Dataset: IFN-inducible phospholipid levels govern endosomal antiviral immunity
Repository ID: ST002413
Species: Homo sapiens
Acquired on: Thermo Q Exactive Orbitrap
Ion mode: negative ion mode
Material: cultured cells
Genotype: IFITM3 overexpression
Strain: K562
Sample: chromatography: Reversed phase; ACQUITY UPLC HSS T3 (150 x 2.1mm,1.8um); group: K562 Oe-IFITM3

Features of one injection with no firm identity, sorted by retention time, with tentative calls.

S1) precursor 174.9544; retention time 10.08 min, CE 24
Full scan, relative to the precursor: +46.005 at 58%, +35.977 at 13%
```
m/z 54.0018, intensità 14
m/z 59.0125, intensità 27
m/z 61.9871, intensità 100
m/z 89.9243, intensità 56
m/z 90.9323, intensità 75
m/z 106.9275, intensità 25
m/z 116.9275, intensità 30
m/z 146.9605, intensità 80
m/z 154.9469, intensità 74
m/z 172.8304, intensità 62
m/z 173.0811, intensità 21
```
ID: Likely inorganic or metal-containing ion.

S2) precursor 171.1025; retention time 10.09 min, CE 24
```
m/z 59.0125, intensità 11 = C2H3O2-
m/z 60.9643, intensità 7
m/z 61.9870, intensità 24
m/z 89.0232, intensità 11 = C3H5O3- (C6H10 lost)
m/z 125.0960, intensità 17 = C8H13O- (CH2O2 lost)
m/z 127.0752, intensità 13 = C7H11O2- (C2H4O lost)
m/z 127.1119, intensità 26 = C8H15O- (CO2 lost)
m/z 128.8777, intensità 8
m/z 153.0912, intensità 10 = C9H13O2- (H2O lost)
m/z 154.9463, intensità 11
m/z 164.0552, intensità 8
m/z 168.8357, intensità 18
m/z 168.9875, intensità 10
m/z 171.1023, intensità 100 = C9H15O3- precursor
```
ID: Best ion formula, uncertain: C9H15O3-. The spectrum may be mixed.

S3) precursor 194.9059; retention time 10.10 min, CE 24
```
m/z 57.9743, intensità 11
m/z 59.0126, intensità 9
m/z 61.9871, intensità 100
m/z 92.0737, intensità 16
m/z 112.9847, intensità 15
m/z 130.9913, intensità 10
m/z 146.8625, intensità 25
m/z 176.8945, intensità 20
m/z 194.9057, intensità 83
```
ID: Likely inorganic or metal-containing ion.

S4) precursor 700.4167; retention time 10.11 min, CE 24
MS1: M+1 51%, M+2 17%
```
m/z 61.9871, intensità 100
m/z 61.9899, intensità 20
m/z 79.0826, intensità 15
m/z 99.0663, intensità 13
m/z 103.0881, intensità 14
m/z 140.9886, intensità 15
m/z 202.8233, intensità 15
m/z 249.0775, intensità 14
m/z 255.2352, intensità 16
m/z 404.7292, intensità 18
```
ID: No annotation.

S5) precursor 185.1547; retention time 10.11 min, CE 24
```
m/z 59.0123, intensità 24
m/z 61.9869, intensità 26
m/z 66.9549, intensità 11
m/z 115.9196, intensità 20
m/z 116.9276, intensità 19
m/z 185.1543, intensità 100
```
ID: Best ion formula, uncertain: C11H21O2-. The spectrum may be mixed.

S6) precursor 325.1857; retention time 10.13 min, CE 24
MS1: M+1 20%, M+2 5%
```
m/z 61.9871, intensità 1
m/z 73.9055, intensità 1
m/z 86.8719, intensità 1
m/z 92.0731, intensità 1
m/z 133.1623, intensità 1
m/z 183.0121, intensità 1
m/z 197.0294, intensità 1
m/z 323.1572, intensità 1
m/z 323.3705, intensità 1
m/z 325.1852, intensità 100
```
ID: Composition C18H29O3S-; not identified further. This scan alone may not settle the call.

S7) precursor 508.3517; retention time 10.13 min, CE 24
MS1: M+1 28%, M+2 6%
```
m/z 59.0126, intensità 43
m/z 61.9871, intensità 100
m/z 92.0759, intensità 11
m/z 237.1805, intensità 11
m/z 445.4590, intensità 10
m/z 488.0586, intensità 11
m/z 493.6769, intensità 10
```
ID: Tentative formulas, best first: C29H51NO4P-, score 0.65.

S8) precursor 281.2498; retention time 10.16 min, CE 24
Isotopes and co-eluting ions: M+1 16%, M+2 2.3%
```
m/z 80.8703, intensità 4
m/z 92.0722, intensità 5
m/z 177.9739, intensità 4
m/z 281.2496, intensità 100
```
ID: Composition C18H33O2-; not identified further. May be an in-source fragment.

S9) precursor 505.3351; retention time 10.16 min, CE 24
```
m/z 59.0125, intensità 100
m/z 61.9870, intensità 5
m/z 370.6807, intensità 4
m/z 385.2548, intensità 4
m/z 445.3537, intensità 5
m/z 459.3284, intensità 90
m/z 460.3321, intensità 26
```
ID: Precursor loses CH2O2 to 459.3284. The spectrum may be mixed.

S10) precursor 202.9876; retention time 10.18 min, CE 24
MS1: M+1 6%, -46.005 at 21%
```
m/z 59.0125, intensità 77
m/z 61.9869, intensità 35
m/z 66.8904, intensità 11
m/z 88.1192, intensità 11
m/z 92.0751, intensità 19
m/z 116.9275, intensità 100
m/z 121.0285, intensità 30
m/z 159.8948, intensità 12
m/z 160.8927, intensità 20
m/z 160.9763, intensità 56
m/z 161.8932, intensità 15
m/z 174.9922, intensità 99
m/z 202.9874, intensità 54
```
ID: Precursor loses CO to 174.9922, C2H2O to 160.9763.

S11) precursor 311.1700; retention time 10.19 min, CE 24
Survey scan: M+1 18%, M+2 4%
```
m/z 61.9870, intensità 1
m/z 80.9539, intensità 1
m/z 99.0291, intensità 1 = C5H7S-
m/z 183.0120, intensità 1 = C8H7O3S-
m/z 249.1888, intensità 1 = C16H25O2- (CH2OS lost)
m/z 311.1697, intensità 100 = C17H27O3S- precursor
```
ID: Composition C17H27O3S-; not identified further. Class: Benzene and substituted derivatives. This scan alone may not settle the call.

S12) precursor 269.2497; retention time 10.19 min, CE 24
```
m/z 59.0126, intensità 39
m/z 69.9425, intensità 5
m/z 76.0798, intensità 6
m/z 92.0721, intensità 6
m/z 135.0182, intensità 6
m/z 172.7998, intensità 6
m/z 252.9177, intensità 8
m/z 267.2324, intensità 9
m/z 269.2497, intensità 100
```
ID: Composition C17H33O2-; not identified further. This scan alone may not settle the call. The spectrum may be mixed.

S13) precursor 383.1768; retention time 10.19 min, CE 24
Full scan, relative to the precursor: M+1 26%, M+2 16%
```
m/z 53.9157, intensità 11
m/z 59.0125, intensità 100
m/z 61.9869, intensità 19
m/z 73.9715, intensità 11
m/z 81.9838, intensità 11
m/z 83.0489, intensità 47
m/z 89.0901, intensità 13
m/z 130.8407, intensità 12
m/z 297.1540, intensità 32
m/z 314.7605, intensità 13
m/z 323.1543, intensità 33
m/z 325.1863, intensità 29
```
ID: Precursor loses C2H4O2 to 323.1543. Tentative formulas, best first: C25H23N2O2-, score 0.40.

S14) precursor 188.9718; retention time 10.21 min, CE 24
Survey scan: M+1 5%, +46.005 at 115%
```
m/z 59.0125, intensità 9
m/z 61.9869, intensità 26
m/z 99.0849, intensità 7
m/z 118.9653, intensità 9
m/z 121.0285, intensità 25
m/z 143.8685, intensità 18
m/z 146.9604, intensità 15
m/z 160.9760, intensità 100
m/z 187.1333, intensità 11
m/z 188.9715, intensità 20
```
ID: Precursor loses CO to 160.9760, C2H2O to 146.9604.

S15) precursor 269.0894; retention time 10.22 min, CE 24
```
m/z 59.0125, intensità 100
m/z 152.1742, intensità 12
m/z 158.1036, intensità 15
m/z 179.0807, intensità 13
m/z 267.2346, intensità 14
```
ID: Tentative formulas, best first: C10H13N4O5-, score 0.11. The spectrum may be mixed.

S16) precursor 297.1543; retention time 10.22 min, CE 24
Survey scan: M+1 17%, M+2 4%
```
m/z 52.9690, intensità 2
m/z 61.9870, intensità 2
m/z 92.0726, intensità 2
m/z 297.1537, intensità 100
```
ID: Composition C16H25O3S-; not identified further. This scan alone may not settle the call.

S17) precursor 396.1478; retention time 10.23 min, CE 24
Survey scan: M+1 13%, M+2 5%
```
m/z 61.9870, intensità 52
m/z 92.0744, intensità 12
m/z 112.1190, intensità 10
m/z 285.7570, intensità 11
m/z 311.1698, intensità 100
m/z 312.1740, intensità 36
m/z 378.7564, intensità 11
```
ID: Best ion formula, uncertain: C22H22NO6-. May be an in-source fragment. Some main peaks are unassigned, so the spectrum may be mixed.

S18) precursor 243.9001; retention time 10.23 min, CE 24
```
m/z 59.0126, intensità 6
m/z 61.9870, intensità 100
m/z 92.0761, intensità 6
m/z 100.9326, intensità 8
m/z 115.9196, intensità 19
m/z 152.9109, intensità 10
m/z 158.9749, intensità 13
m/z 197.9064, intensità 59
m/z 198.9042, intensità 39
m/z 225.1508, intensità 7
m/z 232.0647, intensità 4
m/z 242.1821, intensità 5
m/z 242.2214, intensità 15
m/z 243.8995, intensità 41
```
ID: Likely inorganic or metal-containing ion.

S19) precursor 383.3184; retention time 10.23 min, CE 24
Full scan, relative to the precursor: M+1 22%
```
m/z 53.0755, intensità 5
m/z 59.0126, intensità 37 = C2H3O2-
m/z 60.9313, intensità 5
m/z 61.9870, intensità 8
m/z 83.0490, intensità 100 = C5H7O-
m/z 102.8544, intensità 6
m/z 127.0396, intensità 8 = C6H7O3-
m/z 297.1545, intensità 16
m/z 305.0538, intensità 6
m/z 323.1532, intensità 11
m/z 325.1837, intensità 8
m/z 383.3181, intensità 20 = C23H43O4- precursor
```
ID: Best ion formula, uncertain: C23H43O4-.
Structure candidates for C23H44O4 [M-H]-, most likely first: 6-heptadecan-9-yloxy-6-oxohexanoic acid, CCCCCCCCC(CCCCCCCC)OC(=O)CCCCC(=O)O 0.07; 6-heptadecoxy-6-oxohexanoic acid, CCCCCCCCCCCCCCCCCOC(=O)CCCCC(=O)O 0.03; none of these 0.90

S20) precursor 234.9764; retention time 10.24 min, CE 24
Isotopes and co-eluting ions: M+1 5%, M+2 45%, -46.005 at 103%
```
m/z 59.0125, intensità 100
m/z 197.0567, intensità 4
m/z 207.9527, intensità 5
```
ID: Tentative formulas, best first: C6H4ClN2O6-, score 0.44.

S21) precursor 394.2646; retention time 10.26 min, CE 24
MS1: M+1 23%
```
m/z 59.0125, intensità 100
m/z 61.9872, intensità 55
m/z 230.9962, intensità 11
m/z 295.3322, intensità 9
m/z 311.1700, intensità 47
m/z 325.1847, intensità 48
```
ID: Tentative formulas, best first: C19H40NO5S-, score 0.21.

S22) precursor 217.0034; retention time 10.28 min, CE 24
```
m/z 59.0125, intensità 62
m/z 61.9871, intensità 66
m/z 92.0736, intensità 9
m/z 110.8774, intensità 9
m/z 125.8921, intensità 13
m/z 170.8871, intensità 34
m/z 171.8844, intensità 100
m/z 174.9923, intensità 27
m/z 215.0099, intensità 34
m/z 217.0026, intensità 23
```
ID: No annotation. The spectrum may be mixed.

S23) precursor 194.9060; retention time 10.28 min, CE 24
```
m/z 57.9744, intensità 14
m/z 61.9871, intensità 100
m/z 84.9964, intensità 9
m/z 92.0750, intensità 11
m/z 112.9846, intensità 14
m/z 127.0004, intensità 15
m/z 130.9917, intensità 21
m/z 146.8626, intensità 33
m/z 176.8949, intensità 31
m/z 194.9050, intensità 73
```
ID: Likely inorganic or metal-containing ion.

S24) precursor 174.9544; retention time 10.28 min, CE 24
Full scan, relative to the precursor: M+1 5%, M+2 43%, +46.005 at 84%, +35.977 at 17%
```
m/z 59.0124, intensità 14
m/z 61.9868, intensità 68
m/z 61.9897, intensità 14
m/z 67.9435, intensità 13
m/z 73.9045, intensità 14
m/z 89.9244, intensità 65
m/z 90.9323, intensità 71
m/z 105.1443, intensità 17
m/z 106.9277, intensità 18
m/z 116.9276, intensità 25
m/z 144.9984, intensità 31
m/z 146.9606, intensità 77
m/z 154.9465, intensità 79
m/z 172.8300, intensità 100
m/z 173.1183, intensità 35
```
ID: Likely inorganic or metal-containing ion.

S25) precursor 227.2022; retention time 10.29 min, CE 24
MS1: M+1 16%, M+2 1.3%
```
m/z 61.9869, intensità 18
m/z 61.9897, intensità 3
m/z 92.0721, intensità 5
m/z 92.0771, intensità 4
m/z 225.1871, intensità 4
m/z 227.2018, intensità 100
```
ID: Best ion formula, uncertain: C14H27O2-. This scan alone may not settle the call.
